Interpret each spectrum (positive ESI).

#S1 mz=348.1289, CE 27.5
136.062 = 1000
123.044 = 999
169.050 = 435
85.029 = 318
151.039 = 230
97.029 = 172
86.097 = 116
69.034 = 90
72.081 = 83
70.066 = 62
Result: C14H22NO9+; most likely C14H18O9 as [M+NH4]+. No structure assigned.
Fragment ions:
- 169.050 C8H9O4+
- 151.039 C8H7O3+
- 123.044 C7H7O2+
- 97.029 C5H5O2+
- 85.029 C4H5O2+
- 69.034 C4H5O+
Chance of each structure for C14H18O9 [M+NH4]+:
- O=C(O)Cc1ccc(O)cc1OC1OC(CO)C(O)C(O)C1O, p=44%
- Phenylacetic acid + 2O, O-Hex, O=C(O)Cc1cc(O)ccc1OC1OC(CO)C(O)C(O)C1O, p=17%
- O=C(O)Cc1ccc(O)c(OC2OC(CO)C(O)C(O)C2O)c1, p=5%
- other, p=34%

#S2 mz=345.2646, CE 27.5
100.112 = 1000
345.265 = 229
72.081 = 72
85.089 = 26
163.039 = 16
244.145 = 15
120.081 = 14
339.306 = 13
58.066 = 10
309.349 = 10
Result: Ion formula probably C20H33N4O+.
Fragment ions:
- 345.265 C20H33N4O+ (precursor)
- 100.112 C6H14N+
- 72.081 C4H10N+
Chance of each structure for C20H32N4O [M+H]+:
- CCN(CC)CCn1c(CC(C)C)nc2cc(CC=CNO)ccc21, p=14%
- CCCCc1nc2cc(CC=CNO)ccc2n1CCN(CC)CC, p=3%
- CCN(CC)CCn1c(CCNC(=O)C(C)(C)C)nc2ccccc21, p=3%
- other, p=80%

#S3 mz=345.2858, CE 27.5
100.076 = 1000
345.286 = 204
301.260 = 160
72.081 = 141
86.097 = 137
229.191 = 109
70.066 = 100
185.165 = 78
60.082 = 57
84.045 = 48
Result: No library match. Formula candidates: C17H37N4O3+ (score 0.35, explains 82%). Small ions: 100.076 C5H10NO+, 86.097 C5H12N+, 72.081 C4H10N+.

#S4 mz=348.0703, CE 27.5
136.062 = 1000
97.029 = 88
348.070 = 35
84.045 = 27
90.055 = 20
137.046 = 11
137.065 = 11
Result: [M+H]+ of C10H14N5O7P, probably adenosine 5'-monophosphate, Nc1ncnc2c1ncn2C1OC(COP(=O)(O)O)C(O)C1O.
Fragment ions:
- 348.070 C10H15N5O7P+ (precursor)
- 136.062 C5H6N5+ protonated adenine
- 97.029 C5H5O2+
Chance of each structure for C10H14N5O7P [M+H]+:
- adenosine 5'-monophosphate, Nc1ncnc2c1ncn2C1OC(COP(=O)(O)O)C(O)C1O, p=79%
- 2'-Adenylic acid, Nc1ncnc2c1ncn2C1OC(CO)C(O)C1OP(=O)(O)O, p=5%
- 3'-AMP, Nc1ncnc2c1ncn2C1OC(CO)C(OP(=O)(O)O)C1O, p=4%
- 7-(5-O-phosphono-ribofuranosyl)-7H-purin-2-amine, N=c1nc2ncn(C3OC(COP(=O)(O)O)C(O)C3O)c2c[nH]1, p=3%
- other, p=9%

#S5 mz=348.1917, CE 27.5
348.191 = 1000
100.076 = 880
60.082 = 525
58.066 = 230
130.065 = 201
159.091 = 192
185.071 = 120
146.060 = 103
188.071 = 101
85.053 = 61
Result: C18H26N3O4+; most likely C18H26N3O4 as [M]+. No structure assigned.
Fragment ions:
- 348.191 C18H26N3O4+ (precursor)
- 188.071 C11H10NO2+
- 185.071 C11H9N2O+
- 159.091 C10H11N2+
- 146.060 C9H8NO+
- 130.065 C9H8N+
- 100.076 C5H10NO+
- 60.082 C3H10N+
- 58.066 C3H8N+
Chance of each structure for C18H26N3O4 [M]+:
- C[N+](C)(C)CC(O)CC(=O)NC(Cc1c[nH]c2ccccc12)C(=O)O (in silico), p=13%
- other, p=87%

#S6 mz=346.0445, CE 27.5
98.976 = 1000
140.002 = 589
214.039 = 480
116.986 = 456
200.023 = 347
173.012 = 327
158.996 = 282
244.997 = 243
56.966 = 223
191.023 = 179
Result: Likely calcium adduct ion: CaC11H16NO9+.

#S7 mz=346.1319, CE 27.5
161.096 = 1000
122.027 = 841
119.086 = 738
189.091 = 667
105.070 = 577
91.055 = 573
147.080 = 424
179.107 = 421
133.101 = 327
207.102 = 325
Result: C15H24NO6S+; most likely C15H23NO6S as [M+H]+. No structure assigned.
Fragment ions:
- 207.102 C12H15O3+
- 189.091 C12H13O2+
- 179.107 C11H15O2+
- 161.096 C11H13O+
- 147.080 C10H11O+
- 133.101 C10H13+
- 122.027 C3H8NO2S+
- 119.086 C9H11+
- 105.070 C8H9+
- 91.055 C7H7+

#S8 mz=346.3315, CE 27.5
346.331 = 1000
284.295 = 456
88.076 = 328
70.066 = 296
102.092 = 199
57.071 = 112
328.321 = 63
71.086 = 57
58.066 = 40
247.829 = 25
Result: Tentatively 2-[2-(2-hydroxyethoxy)ethyl-tetradecylamino]ethanol, CCCCCCCCCCCCCCN(CCO)CCOCCO or a related isomer (C20H43NO3, [M+H]+).
Fragment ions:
- 346.331 C20H44NO3+ (precursor)
- 284.295 C18H38NO+
- 102.092 C5H12NO+
- 88.076 C4H10NO+
- 71.086 C5H11+
- 70.066 C4H8N+
- 58.066 C3H8N+
- 57.071 C4H9+
Chance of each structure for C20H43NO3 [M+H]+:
- 2-[2-(2-hydroxyethoxy)ethyl-tetradecylamino]ethanol, CCCCCCCCCCCCCCN(CCO)CCOCCO, p=53%
- other, p=47%

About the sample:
Species named by the depositors: Physcomitrium patens
MS platform: Q Exactive
Data set: Reference metabolome of Physcomitrium patens, several tissues, redundant spectra removed
